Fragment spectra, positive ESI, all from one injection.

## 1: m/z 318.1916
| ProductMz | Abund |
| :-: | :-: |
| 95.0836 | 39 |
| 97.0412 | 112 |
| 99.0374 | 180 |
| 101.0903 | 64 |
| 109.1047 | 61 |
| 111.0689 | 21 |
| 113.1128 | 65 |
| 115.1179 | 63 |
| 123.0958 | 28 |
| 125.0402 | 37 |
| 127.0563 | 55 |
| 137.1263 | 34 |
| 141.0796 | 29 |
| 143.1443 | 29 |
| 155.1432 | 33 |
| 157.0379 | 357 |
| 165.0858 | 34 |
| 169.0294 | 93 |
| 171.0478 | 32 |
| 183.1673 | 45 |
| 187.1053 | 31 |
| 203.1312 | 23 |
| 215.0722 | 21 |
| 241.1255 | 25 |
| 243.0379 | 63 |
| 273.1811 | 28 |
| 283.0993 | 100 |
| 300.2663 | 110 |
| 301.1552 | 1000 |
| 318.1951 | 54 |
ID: Composition C15H28NO6+; not identified further. A better scan would help confirm this. Much of the strong signal is not assigned to this ion. RT = 4.6 min

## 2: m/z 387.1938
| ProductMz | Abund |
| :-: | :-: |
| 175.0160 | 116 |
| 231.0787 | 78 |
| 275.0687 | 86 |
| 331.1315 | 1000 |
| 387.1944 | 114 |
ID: Ion formula probably C22H23N6O+. May be an in-source fragment. RT = 4.6 min.
Peak assignments: 387.1944 C22H23N6O+ (precursor); 331.1315 C18H15N6O+ (loss of C4H8)

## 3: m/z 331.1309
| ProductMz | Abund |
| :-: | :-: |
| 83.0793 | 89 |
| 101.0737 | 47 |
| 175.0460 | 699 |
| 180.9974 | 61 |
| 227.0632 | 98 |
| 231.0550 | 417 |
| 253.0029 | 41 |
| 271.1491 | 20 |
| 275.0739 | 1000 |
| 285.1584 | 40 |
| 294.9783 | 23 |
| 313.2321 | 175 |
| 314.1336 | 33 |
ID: Ion formula probably C18H15N6O+. May be an in-source fragment. Much of the strong signal is not assigned to this ion. RT = 4.7 min

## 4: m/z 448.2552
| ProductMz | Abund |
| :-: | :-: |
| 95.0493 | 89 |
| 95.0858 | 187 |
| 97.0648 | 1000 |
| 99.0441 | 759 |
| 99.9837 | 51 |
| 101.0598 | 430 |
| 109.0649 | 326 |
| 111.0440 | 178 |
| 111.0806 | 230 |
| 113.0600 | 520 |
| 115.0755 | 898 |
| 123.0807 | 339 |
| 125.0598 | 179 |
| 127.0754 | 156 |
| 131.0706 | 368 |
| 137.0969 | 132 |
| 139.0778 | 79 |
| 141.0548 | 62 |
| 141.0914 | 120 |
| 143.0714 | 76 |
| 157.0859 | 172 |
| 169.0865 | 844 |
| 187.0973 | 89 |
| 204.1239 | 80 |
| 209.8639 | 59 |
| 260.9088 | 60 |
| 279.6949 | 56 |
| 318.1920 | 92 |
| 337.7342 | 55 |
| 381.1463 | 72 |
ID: Ion formula probably C21H38NO9+. RT = 4.7 min.
Peak assignments: 318.1920 C15H28NO6+ (loss of C6H10O3); 204.1239 C9H18NO4+; 187.0973 C9H15O4+; 169.0865 C9H13O3+; 157.0859 C8H13O3+; 143.0714 C7H11O3+; 141.0914 C8H13O2+; 141.0548 C7H9O3+; 137.0969 C9H13O+; 131.0706 C6H11O3+; 127.0754 C7H11O2+; 125.0598 C7H9O2+; 123.0807 C8H11O+; 115.0755 C6H11O2+; 113.0600 C6H9O2+; 111.0806 C7H11O+; 111.0440 C6H7O2+; 109.0649 C7H9O+; 101.0598 C5H9O2+; 99.0441 C5H7O2+; 97.0648 C6H9O+; 95.0858 C7H11+; 95.0493 C6H7O+

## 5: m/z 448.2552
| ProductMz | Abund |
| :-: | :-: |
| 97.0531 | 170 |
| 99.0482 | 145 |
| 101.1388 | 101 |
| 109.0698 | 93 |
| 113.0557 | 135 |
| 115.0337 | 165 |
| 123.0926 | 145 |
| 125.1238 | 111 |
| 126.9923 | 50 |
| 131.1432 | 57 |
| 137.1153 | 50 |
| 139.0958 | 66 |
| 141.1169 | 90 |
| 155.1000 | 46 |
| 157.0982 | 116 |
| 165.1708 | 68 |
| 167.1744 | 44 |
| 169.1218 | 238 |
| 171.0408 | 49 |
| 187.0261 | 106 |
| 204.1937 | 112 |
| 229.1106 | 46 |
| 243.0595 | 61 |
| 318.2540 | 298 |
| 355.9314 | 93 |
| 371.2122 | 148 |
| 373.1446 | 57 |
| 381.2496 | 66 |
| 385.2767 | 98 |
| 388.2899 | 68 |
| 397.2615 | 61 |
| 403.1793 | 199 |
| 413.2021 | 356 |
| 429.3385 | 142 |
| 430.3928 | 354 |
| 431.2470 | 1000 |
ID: Small ions: 131.1432 C8H19O+, 123.0926 C7H11N2+. RT = 4.7 min

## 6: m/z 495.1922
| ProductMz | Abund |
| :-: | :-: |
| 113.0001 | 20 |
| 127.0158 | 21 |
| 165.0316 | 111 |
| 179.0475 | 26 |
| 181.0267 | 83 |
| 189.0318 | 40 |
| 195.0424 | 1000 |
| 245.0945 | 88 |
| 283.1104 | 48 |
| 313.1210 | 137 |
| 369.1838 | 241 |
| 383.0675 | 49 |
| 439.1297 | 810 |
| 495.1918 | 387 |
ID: Losses from the precursor: C4H8 to 439.1297. Formula candidates: C21H37O9P2+ (100% of fragment height). The first would be C21H36O9P2 as [M+H]+. Assuming C21H37O9P2+: peaks explained: 439.1297 C17H29O9P2+, 383.0675 C13H21O9P2+, 369.1838 C19H30O5P+, 313.1210 C15H22O5P+, 283.1104 C14H20O4P+, 245.0945 C11H18O4P+, 195.0424 C6H12O5P+, 181.0267 C5H10O5P+, 165.0316 C5H10O4P+. RT = 4.7 min

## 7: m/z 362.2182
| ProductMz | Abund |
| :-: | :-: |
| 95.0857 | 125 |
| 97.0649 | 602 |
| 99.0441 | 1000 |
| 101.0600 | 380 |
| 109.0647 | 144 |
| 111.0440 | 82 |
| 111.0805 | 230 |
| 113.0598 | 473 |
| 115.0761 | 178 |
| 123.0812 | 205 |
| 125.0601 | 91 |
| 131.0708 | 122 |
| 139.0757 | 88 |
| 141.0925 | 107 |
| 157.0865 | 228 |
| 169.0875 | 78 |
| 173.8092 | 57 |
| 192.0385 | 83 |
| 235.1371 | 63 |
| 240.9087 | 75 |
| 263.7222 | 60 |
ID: Ion C17H32NO7+, likely [M+NH4]+ of C17H28O7; structure open. RT = 4.8 min.
Peak assignments: 157.0865 C8H13O3+; 139.0757 C8H11O2+; 131.0708 C6H11O3+; 125.0601 C7H9O2+; 123.0812 C8H11O+; 115.0761 C6H11O2+; 113.0598 C6H9O2+; 111.0805 C7H11O+; 111.0440 C6H7O2+; 109.0647 C7H9O+; 101.0600 C5H9O2+; 99.0441 C5H7O2+; 97.0649 C6H9O+; 95.0857 C7H11+

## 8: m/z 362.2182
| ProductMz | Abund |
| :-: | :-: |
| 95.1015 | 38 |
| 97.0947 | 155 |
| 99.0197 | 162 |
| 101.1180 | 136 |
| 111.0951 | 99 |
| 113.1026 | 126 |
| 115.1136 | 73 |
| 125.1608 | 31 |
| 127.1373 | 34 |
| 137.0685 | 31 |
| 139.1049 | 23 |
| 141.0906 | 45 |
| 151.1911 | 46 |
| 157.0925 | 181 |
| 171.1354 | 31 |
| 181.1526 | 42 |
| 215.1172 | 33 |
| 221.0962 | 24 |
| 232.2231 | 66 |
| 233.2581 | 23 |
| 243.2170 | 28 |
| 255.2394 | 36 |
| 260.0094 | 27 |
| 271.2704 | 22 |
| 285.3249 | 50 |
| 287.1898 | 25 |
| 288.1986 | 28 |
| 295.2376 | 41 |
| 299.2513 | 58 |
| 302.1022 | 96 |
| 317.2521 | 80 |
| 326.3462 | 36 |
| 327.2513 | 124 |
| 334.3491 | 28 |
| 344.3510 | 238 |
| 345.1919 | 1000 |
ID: Composition C17H32NO7+; not identified further. A better scan would help confirm this. RT = 4.8 min

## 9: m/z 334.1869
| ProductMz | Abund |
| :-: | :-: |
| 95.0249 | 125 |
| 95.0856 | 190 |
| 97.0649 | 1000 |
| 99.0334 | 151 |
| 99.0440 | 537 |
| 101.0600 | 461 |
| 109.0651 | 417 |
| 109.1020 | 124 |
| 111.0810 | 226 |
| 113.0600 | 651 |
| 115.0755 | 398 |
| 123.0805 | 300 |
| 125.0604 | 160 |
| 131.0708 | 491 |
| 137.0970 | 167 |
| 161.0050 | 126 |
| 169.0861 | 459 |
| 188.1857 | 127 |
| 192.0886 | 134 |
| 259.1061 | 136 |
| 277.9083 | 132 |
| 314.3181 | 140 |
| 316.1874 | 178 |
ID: Ion C15H28NO7+, likely [M+NH4]+ of C15H24O7; structure open. RT = 4.8 min.
Peak assignments: 259.1061 C11H17NO6+•; 169.0861 C9H13O3+ (loss of C6H15NO4); 137.0970 C9H13O+ (loss of C6H15NO6); 131.0708 C6H11O3+; 125.0604 C7H9O2+; 123.0805 C8H11O+; 115.0755 C6H11O2+; 113.0600 C6H9O2+; 111.0810 C7H11O+; 109.1020 C8H13+; 109.0651 C7H9O+; 101.0600 C5H9O2+; 99.0440 C5H7O2+; 97.0649 C6H9O+; 95.0856 C7H11+

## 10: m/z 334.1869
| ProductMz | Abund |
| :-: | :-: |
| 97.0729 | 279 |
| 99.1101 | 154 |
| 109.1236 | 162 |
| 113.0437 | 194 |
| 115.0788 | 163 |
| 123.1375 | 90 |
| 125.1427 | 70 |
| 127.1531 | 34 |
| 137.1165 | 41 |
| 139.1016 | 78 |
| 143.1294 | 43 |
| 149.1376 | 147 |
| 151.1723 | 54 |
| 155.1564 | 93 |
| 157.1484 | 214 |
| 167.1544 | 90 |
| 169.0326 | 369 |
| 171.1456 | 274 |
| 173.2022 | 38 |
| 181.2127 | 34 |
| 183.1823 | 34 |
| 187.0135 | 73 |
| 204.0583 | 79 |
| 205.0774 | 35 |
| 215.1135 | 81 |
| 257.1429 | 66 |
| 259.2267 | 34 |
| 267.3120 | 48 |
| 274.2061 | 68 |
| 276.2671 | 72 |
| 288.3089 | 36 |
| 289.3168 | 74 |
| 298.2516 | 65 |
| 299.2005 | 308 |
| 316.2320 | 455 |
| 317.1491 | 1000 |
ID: Composition C15H28NO7+; not identified further. A better scan would help confirm this. RT = 4.8 min

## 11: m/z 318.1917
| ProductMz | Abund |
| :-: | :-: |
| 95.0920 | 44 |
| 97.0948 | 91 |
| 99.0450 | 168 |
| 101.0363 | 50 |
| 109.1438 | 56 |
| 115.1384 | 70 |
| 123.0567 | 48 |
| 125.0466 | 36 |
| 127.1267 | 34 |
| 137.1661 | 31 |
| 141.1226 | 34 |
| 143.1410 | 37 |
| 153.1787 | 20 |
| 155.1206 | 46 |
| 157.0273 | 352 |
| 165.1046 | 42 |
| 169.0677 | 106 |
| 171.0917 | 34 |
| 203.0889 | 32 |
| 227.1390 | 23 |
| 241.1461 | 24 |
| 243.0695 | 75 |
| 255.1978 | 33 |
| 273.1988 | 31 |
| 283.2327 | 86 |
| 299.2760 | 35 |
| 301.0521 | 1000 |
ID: Composition C15H28NO6+; not identified further. A better scan would help confirm this. Much of the strong signal is not assigned to this ion. RT = 4.8 min

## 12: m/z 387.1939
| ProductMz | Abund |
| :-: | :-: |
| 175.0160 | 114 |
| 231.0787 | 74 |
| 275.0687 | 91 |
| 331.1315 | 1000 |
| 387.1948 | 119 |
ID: Losses from the precursor: C4H8 to 331.1315. Formula candidates: C19H32O6P+ (95% of fragment height). Assuming C19H32O6P+: peaks explained: 331.1315 C15H24O6P+, 275.0687 C11H16O6P+, 231.0787 C10H16O4P+, 175.0160 C6H8O4P+. RT = 4.8 min

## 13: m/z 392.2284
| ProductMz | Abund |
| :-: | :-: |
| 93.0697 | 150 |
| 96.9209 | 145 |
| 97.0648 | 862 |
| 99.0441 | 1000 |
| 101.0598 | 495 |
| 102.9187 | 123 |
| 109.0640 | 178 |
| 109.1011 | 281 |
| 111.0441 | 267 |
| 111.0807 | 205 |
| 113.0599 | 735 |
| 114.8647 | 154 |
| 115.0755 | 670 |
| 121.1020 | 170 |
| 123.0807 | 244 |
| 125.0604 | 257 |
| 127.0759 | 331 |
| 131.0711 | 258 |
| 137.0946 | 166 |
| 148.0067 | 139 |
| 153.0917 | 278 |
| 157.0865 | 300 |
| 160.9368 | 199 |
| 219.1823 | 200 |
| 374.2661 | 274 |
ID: Ion formula probably C18H34NO8+. RT = 4.8 min.
Peak assignments: 157.0865 C8H13O3+; 153.0917 C9H13O2+; 131.0711 C6H11O3+; 127.0759 C7H11O2+; 125.0604 C7H9O2+; 123.0807 C8H11O+; 121.1020 C9H13+; 115.0755 C6H11O2+; 113.0599 C6H9O2+; 111.0807 C7H11O+; 111.0441 C6H7O2+; 109.1011 C8H13+; 109.0640 C7H9O+; 101.0598 C5H9O2+; 99.0441 C5H7O2+; 97.0648 C6H9O+; 93.0697 C7H9+

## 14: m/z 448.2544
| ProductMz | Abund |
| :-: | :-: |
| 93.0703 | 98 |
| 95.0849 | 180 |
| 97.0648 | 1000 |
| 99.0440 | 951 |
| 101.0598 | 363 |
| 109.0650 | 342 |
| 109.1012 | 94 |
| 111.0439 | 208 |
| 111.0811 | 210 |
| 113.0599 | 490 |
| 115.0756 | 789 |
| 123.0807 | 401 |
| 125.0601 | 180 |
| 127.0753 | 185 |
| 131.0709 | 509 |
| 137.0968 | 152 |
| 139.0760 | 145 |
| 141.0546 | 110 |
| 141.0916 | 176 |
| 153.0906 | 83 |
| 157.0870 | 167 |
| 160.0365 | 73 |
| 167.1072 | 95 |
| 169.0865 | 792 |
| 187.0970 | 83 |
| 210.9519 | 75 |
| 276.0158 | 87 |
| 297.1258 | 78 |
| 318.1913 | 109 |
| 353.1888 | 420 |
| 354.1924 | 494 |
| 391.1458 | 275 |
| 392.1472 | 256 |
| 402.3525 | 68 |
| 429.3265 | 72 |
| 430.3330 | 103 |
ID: Ion formula probably C21H38NO9+. RT = 4.8 min.
Peak assignments: 354.1924 C18H28NO6+ (loss of C3H10O3); 318.1913 C15H28NO6+ (loss of C6H10O3); 187.0970 C9H15O4+; 169.0865 C9H13O3+; 167.1072 C10H15O2+; 157.0870 C8H13O3+; 153.0906 C9H13O2+; 141.0916 C8H13O2+; 141.0546 C7H9O3+; 139.0760 C8H11O2+; 137.0968 C9H13O+; 131.0709 C6H11O3+; 127.0753 C7H11O2+; 125.0601 C7H9O2+; 123.0807 C8H11O+; 115.0756 C6H11O2+; 113.0599 C6H9O2+; 111.0811 C7H11O+; 111.0439 C6H7O2+; 109.1012 C8H13+; 109.0650 C7H9O+; 101.0598 C5H9O2+; 99.0440 C5H7O2+; 97.0648 C6H9O+; 95.0849 C7H11+; 93.0703 C7H9+

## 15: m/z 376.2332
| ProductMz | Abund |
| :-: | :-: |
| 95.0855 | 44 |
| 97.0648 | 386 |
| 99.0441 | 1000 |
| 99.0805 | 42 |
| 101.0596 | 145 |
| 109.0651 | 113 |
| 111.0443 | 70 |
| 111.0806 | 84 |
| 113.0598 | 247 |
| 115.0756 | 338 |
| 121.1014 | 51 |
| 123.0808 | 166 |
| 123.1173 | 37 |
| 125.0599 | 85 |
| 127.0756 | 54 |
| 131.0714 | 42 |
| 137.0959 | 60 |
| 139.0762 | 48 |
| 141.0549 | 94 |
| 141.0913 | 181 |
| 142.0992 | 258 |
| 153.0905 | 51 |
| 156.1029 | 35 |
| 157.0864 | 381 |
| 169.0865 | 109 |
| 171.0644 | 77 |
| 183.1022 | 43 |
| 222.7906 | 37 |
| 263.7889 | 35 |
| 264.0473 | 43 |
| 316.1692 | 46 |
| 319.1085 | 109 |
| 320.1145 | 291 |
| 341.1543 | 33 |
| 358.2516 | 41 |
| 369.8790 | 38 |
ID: Ion C18H34NO7+, likely [M+NH4]+ of C18H30O7; structure open. RT = 4.8 min.
Peak assignments: 183.1022 C10H15O3+ (loss of C8H19NO4); 169.0865 C9H13O3+; 157.0864 C8H13O3+; 153.0905 C9H13O2+; 141.0913 C8H13O2+; 141.0549 C7H9O3+; 139.0762 C8H11O2+; 137.0959 C9H13O+; 131.0714 C6H11O3+; 127.0756 C7H11O2+; 125.0599 C7H9O2+; 123.0808 C8H11O+; 121.1014 C9H13+; 115.0756 C6H11O2+; 113.0598 C6H9O2+; 111.0806 C7H11O+; 111.0443 C6H7O2+; 109.0651 C7H9O+; 101.0596 C5H9O2+; 99.0805 C6H11O+; 99.0441 C5H7O2+; 97.0648 C6H9O+; 95.0855 C7H11+

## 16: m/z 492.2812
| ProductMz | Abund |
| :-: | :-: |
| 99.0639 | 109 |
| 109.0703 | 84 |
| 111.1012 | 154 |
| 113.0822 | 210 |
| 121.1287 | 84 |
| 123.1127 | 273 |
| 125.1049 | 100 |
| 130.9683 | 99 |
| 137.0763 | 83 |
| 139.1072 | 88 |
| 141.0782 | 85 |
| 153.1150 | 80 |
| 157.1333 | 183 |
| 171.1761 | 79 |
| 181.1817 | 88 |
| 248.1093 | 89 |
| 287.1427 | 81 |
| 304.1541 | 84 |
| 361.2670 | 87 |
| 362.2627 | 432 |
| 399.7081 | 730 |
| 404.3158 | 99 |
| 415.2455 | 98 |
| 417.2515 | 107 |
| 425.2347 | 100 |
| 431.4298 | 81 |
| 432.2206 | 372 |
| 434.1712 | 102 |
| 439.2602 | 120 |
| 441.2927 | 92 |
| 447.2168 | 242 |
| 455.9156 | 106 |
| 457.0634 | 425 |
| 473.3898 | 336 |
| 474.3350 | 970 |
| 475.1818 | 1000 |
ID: Composition C23H42NO10+; not identified further. A better scan would help confirm this. RT = 4.9 min

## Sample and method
Organism: Homo sapiens
Mass spectrometer: LTQ Velos ETD
This injection: method: LC-MS/MS lipidomics positive mode; material: blood plasma; clinical group: reference population, no known metabolic disease
Study: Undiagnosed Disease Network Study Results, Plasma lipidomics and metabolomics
